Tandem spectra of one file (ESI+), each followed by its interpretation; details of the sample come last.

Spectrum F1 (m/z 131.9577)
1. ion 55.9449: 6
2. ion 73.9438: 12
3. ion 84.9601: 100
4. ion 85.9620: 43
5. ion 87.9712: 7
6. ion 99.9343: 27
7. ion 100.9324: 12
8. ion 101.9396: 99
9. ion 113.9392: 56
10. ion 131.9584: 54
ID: Likely inorganic or metal-containing ion. Elutes at 0.6 min.

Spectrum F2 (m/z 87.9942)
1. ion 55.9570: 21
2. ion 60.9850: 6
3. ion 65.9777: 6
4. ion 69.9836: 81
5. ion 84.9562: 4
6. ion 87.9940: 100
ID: Likely inorganic or metal-containing ion. Elutes at 0.9 min.

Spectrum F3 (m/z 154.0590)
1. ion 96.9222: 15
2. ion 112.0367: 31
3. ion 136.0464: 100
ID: Likely Creatine, CN(CC(=O)O)C(=N)N (C4H9N3O2, [M+Na]+). Elutes at 1.4 min.

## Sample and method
Source: Mus musculus
Instrument: 6545 Q-TOF LC/MS
Run details: latitude and longitude as deposited: 40.00 N, 83.02 W; health: ARDS model; treatment: LPS ARDS plus IL10 engineered EVs; material: bronchoalveolar lavage fluid; extract: chloroform-methanol-water (1:3:1)
Data set: Metadata upload MSV000089900 -GNPS - Untargeted metabolomics of mice BALF (treatment of ARDS with engineered EVs) (POSITIVE mode)
